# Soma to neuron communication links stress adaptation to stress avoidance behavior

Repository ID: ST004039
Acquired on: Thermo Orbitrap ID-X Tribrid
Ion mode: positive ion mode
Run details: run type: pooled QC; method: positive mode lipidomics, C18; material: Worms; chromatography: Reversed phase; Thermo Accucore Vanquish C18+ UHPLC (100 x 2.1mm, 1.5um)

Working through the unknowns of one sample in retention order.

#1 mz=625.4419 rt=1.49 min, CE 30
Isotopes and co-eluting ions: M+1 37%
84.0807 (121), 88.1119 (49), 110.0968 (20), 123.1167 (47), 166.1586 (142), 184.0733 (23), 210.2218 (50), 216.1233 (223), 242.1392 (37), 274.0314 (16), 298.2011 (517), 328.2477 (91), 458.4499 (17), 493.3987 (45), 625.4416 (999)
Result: Small ions: 166.1586 C11H20N+, 123.1167 C9H15+, 88.1119 C5H14N+, 84.0807 C5H10N+. Commonly read as 84.0807 (lysine or pipecolate immonium), though other structures fit.

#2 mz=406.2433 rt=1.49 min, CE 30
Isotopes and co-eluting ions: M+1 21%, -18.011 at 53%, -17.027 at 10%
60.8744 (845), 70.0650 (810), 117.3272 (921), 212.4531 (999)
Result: Best ion formula, uncertain: C19H36NO8+. This scan alone may not settle the call. Much of the strong signal is not assigned to this ion.

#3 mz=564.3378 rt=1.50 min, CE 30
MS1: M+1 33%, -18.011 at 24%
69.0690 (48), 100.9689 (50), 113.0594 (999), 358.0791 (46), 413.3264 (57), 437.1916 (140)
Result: Best ion formula, uncertain: C27H50NO11+. This scan alone may not settle the call.
Annotated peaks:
- m/z 413.3264 C24H45O5+
- m/z 113.0594 C6H9O2+
- m/z 69.0690 C5H9+

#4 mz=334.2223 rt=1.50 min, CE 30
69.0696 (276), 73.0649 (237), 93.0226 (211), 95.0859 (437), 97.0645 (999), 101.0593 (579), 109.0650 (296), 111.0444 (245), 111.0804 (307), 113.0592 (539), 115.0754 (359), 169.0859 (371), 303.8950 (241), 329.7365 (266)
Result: Ion C16H32NO6+, likely [M+NH4]+ of C16H28O6; structure open. The spectrum may be mixed.
Annotated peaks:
- m/z 169.0859 C9H13O3+
- m/z 115.0754 C6H11O2+
- m/z 113.0592 C6H9O2+
- m/z 111.0804 C7H11O+
- m/z 111.0444 C6H7O2+
- m/z 109.0650 C7H9O+
- m/z 101.0593 C5H9O2+
- m/z 97.0645 C6H9O+
- m/z 95.0859 C7H11+
- m/z 73.0649 C4H9O+
- m/z 69.0696 C5H9+

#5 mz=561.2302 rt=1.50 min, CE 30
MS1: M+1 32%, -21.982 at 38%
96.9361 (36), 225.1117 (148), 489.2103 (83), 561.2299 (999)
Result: Ion C27H38NaO11+, likely [M+Na]+ of C27H38O11; structure open. Class: Carboxylic acids and derivatives. Another ion of the same compound would help confirm this.
Annotated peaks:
- m/z 561.2299 precursor
- m/z 489.2103 C26H33O9+ (loss of CH5NaO2)
- m/z 225.1117 C12H17O4+

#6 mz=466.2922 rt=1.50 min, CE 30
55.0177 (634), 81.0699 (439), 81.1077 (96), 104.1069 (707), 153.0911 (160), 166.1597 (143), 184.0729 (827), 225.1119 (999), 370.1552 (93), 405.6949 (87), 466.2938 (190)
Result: A weak lead: LPC 14:1, C22H44NO7P, [M+H]+. The spectrum may be mixed.
Annotated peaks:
- m/z 466.2938 precursor
- m/z 225.1119 C12H17O4+
- m/z 184.0729 C5H15NO4P+
- m/z 153.0911 C9H13O2+
- m/z 104.1069 C5H14NO+
- m/z 81.0699 C6H9+
- m/z 55.0177 C3H3O+

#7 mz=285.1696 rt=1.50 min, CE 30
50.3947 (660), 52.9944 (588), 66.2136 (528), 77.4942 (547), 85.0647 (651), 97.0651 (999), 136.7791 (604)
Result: Ion formula C15H25O5+; adduct and structure open. Much of the strong signal is not assigned to this ion. The spectrum may be mixed.

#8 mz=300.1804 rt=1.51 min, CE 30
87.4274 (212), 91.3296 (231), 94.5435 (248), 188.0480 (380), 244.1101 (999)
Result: Best ion formula, uncertain: C15H26NO5+. This scan alone may not settle the call. Much of the strong signal is not assigned to this ion. The spectrum may be mixed.

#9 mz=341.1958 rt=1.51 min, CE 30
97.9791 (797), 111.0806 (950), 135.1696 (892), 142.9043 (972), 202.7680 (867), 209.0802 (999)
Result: Best ion formula, uncertain: C18H29O6+. This scan alone may not settle the call. Much of the strong signal is not assigned to this ion. The spectrum may be mixed.

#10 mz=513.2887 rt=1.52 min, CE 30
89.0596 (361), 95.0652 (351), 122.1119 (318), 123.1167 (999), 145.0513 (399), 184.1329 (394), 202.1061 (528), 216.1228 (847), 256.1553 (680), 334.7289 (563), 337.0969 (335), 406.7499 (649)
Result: Best ion formula, uncertain: C26H42NO9+. The selected precursor is its M+1 isotope peak. The spectrum may be mixed.

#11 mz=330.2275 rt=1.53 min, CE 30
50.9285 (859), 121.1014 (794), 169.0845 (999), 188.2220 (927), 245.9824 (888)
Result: Ion formula C17H32NO5+; adduct and structure open. This scan alone may not settle the call. The spectrum may be mixed.

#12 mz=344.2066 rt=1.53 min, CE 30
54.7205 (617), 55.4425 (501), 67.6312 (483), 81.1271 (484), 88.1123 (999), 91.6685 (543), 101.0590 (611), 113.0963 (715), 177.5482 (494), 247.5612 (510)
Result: Best ion formula, uncertain: C17H30NO6+. Much of the strong signal is not assigned to this ion. The spectrum may be mixed.

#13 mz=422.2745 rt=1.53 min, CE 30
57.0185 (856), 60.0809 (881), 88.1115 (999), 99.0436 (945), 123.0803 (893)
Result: Best ion formula, uncertain: C20H40NO8+. Another ion of the same compound would help confirm this. The spectrum may be mixed.
Annotated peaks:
- m/z 123.0803 C8H11O+
- m/z 99.0436 C5H7O2+
- m/z 88.1115 C5H14N+
- m/z 60.0809 C3H10N+

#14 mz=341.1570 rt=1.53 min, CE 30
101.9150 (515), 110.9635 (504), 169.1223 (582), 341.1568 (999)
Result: Best ion formula, uncertain: C15H26NaO7+. Another ion of the same compound would help confirm this. The spectrum may be mixed.

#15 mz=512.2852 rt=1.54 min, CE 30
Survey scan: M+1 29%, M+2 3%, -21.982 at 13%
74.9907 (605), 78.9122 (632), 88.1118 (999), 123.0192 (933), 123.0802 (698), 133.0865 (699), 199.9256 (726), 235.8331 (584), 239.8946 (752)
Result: Best ion formula, uncertain: C26H42NO9+. This scan alone may not settle the call. Much of the strong signal is not assigned to this ion.

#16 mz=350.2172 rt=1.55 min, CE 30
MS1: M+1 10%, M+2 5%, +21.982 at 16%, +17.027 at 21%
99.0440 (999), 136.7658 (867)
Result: Best ion formula, uncertain: C16H32NO7+. Another ion of the same compound would help confirm this.
Annotated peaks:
- m/z 99.0440 C5H7O2+
